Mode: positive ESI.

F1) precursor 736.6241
strong (>30%): 369.3517 [C27H45+]
medium (5-30%): 59.0612 69.0706 [C5H9+] 81.0706 [C6H9+] 83.0862 [C6H11+] 93.0704 [C7H9+] 95.0861 [C7H11+] 97.1017 [C7H13+] 105.0702 [C8H9+] 107.0860 [C8H11+] 109.1016 [C8H13+] 119.0857 [C9H11+] 121.1015 [C9H13+] 123.1172 [C9H15+] 133.1014 [C10H13+] 135.1170 [C10H15+] 147.1169 [C11H15+] 149.1326 [C11H17+] 161.1325 [C12H17+] 175.1483 [C13H19+] 243.2103 [C18H27+] 367.2461 [C28H31+] 370.3548
weak (<5%): 57.0708 67.0550 [C5H7+] 71.0863 [C5H11+] 74.0972 79.0550 111.1172 163.1479 189.1637 [C14H21+] 203.1796 [C15H23+] 215.1796 [C16H23+] 259.2415 [C19H31+] 301.2160 [C20H29O2+] 368.2485
Call: Ion C48H82NO4+, likely [M+NH4]+ of C48H78O4; structure open. (p = 0.71). RT = 675 s

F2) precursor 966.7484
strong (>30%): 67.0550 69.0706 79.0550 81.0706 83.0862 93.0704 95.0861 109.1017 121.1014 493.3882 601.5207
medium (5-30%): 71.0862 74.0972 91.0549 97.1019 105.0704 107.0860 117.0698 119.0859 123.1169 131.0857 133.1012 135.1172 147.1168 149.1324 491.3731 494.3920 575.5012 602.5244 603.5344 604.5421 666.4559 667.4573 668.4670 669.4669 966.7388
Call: By mass alone: 135.1172 C10H15+, 133.1012 C10H13+, 131.0857 C10H11+, 123.1169 C9H15+, 121.1014 C9H13+, 119.0859 C9H11+, 109.1017 C8H13+, 107.0860 C8H11+, 105.0704 C8H9+, 97.1019 C7H13+, 95.0861 C7H11+, 93.0704 C7H9+, 91.0549 C7H7+, 83.0862 C6H11+, 81.0706 C6H9+, 79.0550 C6H7+, 74.0972 C4H12N+, 71.0862 C5H11+, 69.0706 C5H9+, 67.0550 C5H7+. Often a marker: 91.0549 (benzyl or tropylium); isomers are possible. RT = 677 s

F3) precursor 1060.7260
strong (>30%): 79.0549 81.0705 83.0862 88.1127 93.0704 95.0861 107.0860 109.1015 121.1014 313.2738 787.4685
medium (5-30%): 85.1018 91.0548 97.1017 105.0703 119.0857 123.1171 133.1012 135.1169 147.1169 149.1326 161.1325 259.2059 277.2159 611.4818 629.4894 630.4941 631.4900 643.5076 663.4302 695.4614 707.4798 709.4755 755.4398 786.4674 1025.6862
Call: By mass alone: 149.1326 C11H17+, 147.1169 C11H15+, 135.1169 C10H15+, 133.1012 C10H13+, 123.1171 C9H15+, 121.1014 C9H13+, 119.0857 C9H11+, 109.1015 C8H13+, 107.0860 C8H11+, 105.0703 C8H9+, 97.1017 C7H13+, 95.0861 C7H11+, 93.0704 C7H9+, 91.0548 C7H7+, 88.1127 C5H14N+, 85.1018 C6H13+, 83.0862 C6H11+, 81.0705 C6H9+, 79.0549 C6H7+. Often a marker: 91.0548 (benzyl or tropylium); isomers are possible. RT = 681 s

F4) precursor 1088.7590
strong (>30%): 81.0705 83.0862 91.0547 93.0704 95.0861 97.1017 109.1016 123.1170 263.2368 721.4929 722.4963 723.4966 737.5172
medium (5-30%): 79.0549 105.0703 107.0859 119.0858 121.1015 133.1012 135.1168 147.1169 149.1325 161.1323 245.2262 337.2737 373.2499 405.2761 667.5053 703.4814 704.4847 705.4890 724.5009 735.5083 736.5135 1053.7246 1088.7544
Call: Mass differences fit H2O + NH3 to 1053.7246. By mass alone: 149.1325 C11H17+, 147.1169 C11H15+, 135.1168 C10H15+, 133.1012 C10H13+, 123.1170 C9H15+, 121.1015 C9H13+, 119.0858 C9H11+, 109.1016 C8H13+, 107.0859 C8H11+, 105.0703 C8H9+, 97.1017 C7H13+, 95.0861 C7H11+, 93.0704 C7H9+, 91.0547 C7H7+, 83.0862 C6H11+, 81.0705 C6H9+, 79.0549 C6H7+. Often a marker: 91.0547 (benzyl or tropylium); isomers are possible. RT = 682 s

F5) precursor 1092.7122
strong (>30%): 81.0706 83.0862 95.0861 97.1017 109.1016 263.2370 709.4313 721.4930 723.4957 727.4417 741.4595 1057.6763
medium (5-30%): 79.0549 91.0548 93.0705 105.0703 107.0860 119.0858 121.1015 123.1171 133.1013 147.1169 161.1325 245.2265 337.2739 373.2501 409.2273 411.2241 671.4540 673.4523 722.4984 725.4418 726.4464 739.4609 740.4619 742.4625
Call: Mass differences fit H2O + NH3 to 1057.6763. By mass alone: 147.1169 C11H15+, 133.1013 C10H13+, 123.1171 C9H15+, 121.1015 C9H13+, 119.0858 C9H11+, 109.1016 C8H13+, 107.0860 C8H11+, 105.0703 C8H9+, 97.1017 C7H13+, 95.0861 C7H11+, 93.0705 C7H9+, 91.0548 C7H7+, 83.0862 C6H11+, 81.0706 C6H9+, 79.0549 C6H7+. Often a marker: 91.0548 (benzyl or tropylium); isomers are possible. RT = 693 s

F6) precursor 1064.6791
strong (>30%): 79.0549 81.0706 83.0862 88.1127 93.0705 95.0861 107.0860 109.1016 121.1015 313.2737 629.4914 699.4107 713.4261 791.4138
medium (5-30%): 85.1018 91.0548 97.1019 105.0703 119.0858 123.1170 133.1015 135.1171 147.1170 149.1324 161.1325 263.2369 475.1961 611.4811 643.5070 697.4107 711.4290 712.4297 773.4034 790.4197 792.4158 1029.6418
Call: Mass differences fit H2O + NH3 to 1029.6418. By mass alone: 147.1170 C11H15+, 135.1171 C10H15+, 133.1015 C10H13+, 123.1170 C9H15+, 121.1015 C9H13+, 119.0858 C9H11+, 109.1016 C8H13+, 107.0860 C8H11+, 105.0703 C8H9+, 97.1019 C7H13+, 95.0861 C7H11+, 93.0705 C7H9+, 91.0548 C7H7+, 88.1127 C5H14N+, 85.1018 C6H13+, 83.0862 C6H11+, 81.0706 C6H9+, 79.0549 C6H7+. Often a marker: 91.0548 (benzyl or tropylium); isomers are possible. RT = 694 s

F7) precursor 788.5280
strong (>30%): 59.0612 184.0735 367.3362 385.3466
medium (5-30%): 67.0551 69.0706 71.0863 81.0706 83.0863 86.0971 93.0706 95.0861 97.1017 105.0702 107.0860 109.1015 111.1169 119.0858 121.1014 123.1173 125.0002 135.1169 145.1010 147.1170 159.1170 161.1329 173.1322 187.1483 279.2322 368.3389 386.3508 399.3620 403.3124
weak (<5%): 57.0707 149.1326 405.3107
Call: By mass alone: 161.1329 C12H17+, 159.1170 C12H15+, 147.1170 C11H15+, 135.1169 C10H15+, 123.1173 C9H15+, 121.1014 C9H13+, 119.0858 C9H11+, 111.1169 C8H15+, 109.1015 C8H13+, 107.0860 C8H11+, 105.0702 C8H9+, 97.1017 C7H13+, 95.0861 C7H11+, 93.0706 C7H9+, 86.0971 C5H12N+, 83.0863 C6H11+, 81.0706 C6H9+, 71.0863 C5H11+, 69.0706 C5H9+, 67.0551 C5H7+, 59.0612 C2H7N2+. RT = 694 s

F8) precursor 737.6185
strong (>30%): 59.0612 [C2H7N2+] 369.3514
medium (5-30%): 67.0550 [C5H7+] 69.0707 [C5H9+] 74.0972 [C4H12N+] 81.0706 [C6H9+] 83.0862 [C6H11+] 88.1126 [C5H14N+] 95.0861 [C7H11+] 107.0860 [C8H11+] 109.1015 [C8H13+] 135.1167 [C10H15+] 147.1169 [C11H15+] 149.1325 [C11H17+] 161.1326 [C12H17+] 175.1483 [C13H19+] 370.3548
weak (<5%): 55.0551 71.0862 [C5H11+] 79.0548 85.1018 93.0703 [C7H9+] 97.1017 102.1282 105.0702 111.1172 119.0856 [C9H11+] 121.1015 [C9H13+] 123.1172 [C9H15+] 133.1011 [C10H13+] 145.1011 148.1205 159.1169 243.2105 279.2308 297.2429
Call: Tentative composition C47H81N2O4+. Another ion of the same compound would help confirm this. (p = 0.72). RT = 701 s

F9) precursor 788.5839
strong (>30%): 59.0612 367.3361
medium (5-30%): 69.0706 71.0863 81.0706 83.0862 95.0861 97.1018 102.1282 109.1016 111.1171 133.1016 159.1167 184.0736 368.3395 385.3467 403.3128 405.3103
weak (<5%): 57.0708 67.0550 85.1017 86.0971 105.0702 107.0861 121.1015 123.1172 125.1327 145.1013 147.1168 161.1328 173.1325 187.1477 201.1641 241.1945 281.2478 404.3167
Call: By mass alone: 133.1016 C10H13+, 111.1171 C8H15+, 109.1016 C8H13+, 102.1282 C6H16N+, 97.1018 C7H13+, 95.0861 C7H11+, 83.0862 C6H11+, 81.0706 C6H9+, 71.0863 C5H11+, 69.0706 C5H9+, 59.0612 C2H7N2+. RT = 703 s

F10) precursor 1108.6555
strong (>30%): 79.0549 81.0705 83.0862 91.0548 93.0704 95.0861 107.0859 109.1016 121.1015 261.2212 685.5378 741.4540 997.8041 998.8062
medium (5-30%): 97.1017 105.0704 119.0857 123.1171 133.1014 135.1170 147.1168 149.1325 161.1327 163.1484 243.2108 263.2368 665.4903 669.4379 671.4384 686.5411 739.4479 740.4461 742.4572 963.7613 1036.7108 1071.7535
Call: By mass alone: 163.1484 C12H19+, 161.1327 C12H17+, 149.1325 C11H17+, 135.1170 C10H15+, 133.1014 C10H13+, 123.1171 C9H15+, 121.1015 C9H13+, 119.0857 C9H11+, 109.1016 C8H13+, 107.0859 C8H11+, 105.0704 C8H9+, 97.1017 C7H13+, 95.0861 C7H11+, 93.0704 C7H9+, 91.0548 C7H7+, 83.0862 C6H11+, 81.0705 C6H9+, 79.0549 C6H7+. Often a marker: 91.0548 (benzyl or tropylium); isomers are possible. RT = 712 s

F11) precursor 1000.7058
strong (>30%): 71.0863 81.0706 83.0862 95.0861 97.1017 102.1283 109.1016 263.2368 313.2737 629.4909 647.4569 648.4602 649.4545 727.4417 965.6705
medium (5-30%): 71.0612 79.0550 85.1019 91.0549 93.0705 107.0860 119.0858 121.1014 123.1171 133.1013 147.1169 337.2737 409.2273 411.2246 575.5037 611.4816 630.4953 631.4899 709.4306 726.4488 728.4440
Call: Mass differences fit H2O + NH3 to 965.6705. By mass alone: 147.1169 C11H15+, 133.1013 C10H13+, 123.1171 C9H15+, 121.1014 C9H13+, 119.0858 C9H11+, 109.1016 C8H13+, 107.0860 C8H11+, 102.1283 C6H16N+, 97.1017 C7H13+, 95.0861 C7H11+, 93.0705 C7H9+, 91.0549 C7H7+, 85.1019 C6H13+, 83.0862 C6H11+, 81.0706 C6H9+, 79.0550 C6H7+, 71.0863 C5H11+, 71.0612 C3H7N2+. Often a marker: 91.0549 (benzyl or tropylium); isomers are possible. RT = 718 s

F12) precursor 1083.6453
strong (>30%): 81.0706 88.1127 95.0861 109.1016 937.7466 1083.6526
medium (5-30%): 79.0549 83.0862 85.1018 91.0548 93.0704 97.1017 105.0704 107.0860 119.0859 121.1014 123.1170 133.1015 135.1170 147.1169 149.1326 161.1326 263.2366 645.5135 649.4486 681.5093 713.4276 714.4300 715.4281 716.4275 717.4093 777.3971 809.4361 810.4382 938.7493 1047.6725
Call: Mass differences fit HCl to 1047.6725. By mass alone: 161.1326 C12H17+, 149.1326 C11H17+, 147.1169 C11H15+, 135.1170 C10H15+, 133.1015 C10H13+, 123.1170 C9H15+, 121.1014 C9H13+, 119.0859 C9H11+, 109.1016 C8H13+, 107.0860 C8H11+, 105.0704 C8H9+, 97.1017 C7H13+, 95.0861 C7H11+, 93.0704 C7H9+, 91.0548 C7H7+, 88.1127 C5H14N+, 85.1018 C6H13+, 83.0862 C6H11+, 81.0706 C6H9+, 79.0549 C6H7+. Often a marker: 91.0548 (benzyl or tropylium); isomers are possible. RT = 724 s

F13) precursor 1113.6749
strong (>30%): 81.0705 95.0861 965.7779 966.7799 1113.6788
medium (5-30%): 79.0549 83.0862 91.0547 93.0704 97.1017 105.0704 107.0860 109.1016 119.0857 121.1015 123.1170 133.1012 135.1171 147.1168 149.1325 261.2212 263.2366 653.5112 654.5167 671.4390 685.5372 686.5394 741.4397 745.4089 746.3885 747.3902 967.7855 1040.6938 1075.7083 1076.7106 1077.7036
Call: Mass differences fit HCl to 1077.7036. By mass alone: 149.1325 C11H17+, 135.1171 C10H15+, 133.1012 C10H13+, 123.1170 C9H15+, 121.1015 C9H13+, 119.0857 C9H11+, 109.1016 C8H13+, 107.0860 C8H11+, 105.0704 C8H9+, 97.1017 C7H13+, 95.0861 C7H11+, 93.0704 C7H9+, 91.0547 C7H7+, 83.0862 C6H11+, 81.0705 C6H9+, 79.0549 C6H7+. Often a marker: 91.0547 (benzyl or tropylium); isomers are possible. RT = 725 s

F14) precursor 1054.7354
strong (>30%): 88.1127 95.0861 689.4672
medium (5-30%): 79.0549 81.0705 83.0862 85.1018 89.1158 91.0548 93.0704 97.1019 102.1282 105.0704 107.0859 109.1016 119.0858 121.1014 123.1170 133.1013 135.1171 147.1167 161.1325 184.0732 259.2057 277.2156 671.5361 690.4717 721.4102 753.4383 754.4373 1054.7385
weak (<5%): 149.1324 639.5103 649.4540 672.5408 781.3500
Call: By mass alone: 135.1171 C10H15+, 133.1013 C10H13+, 123.1170 C9H15+, 121.1014 C9H13+, 119.0858 C9H11+, 109.1016 C8H13+, 107.0859 C8H11+, 105.0704 C8H9+, 102.1282 C6H16N+, 97.1019 C7H13+, 95.0861 C7H11+, 93.0704 C7H9+, 91.0548 C7H7+, 88.1127 C5H14N+, 85.1018 C6H13+, 83.0862 C6H11+, 81.0705 C6H9+, 79.0549 C6H7+. RT = 727 s

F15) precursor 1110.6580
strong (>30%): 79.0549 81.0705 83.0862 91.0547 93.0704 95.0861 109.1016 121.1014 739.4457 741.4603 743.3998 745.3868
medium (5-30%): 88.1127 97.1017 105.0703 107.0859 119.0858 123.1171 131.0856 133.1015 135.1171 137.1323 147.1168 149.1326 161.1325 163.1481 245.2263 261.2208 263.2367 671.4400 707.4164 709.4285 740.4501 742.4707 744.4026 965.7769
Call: By mass alone: 149.1326 C11H17+, 135.1171 C10H15+, 133.1015 C10H13+, 131.0856 C10H11+, 123.1171 C9H15+, 121.1014 C9H13+, 119.0858 C9H11+, 109.1016 C8H13+, 107.0859 C8H11+, 105.0703 C8H9+, 97.1017 C7H13+, 95.0861 C7H11+, 93.0704 C7H9+, 91.0547 C7H7+, 88.1127 C5H14N+, 83.0862 C6H11+, 81.0705 C6H9+, 79.0549 C6H7+. Often a marker: 91.0547 (benzyl or tropylium); isomers are possible. RT = 727 s

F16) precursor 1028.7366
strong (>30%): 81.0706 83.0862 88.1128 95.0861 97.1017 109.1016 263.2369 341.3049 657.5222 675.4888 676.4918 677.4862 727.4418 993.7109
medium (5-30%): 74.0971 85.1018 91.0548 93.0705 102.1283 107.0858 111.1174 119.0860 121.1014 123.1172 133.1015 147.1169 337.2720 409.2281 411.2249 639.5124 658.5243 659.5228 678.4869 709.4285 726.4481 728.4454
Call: By mass alone: 147.1169 C11H15+, 133.1015 C10H13+, 123.1172 C9H15+, 121.1014 C9H13+, 119.0860 C9H11+, 111.1174 C8H15+, 109.1016 C8H13+, 107.0858 C8H11+, 102.1283 C6H16N+, 97.1017 C7H13+, 95.0861 C7H11+, 93.0705 C7H9+, 91.0548 C7H7+, 88.1128 C5H14N+, 85.1018 C6H13+, 83.0862 C6H11+, 81.0706 C6H9+, 74.0971 C4H12N+. Often a marker: 91.0548 (benzyl or tropylium); isomers are possible. RT = 737 s

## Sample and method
Species: Homo sapiens
Sample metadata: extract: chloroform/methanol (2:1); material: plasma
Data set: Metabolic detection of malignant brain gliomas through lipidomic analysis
Tags: Malignant brain gliomas, Lipidomics
Accession: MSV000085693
